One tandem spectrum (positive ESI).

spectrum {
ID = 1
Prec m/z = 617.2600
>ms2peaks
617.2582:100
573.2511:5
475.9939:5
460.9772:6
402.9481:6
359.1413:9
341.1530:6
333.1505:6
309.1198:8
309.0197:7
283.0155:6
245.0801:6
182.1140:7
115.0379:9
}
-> Tentative composition C30H42NaO12+. A better scan would help confirm this. Retention time: 225 s.

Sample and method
Species: Homo sapiens
MS platform: maXis
Preparation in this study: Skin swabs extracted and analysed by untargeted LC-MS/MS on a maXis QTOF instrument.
Clinical group: healthy
Material: skin swab
Data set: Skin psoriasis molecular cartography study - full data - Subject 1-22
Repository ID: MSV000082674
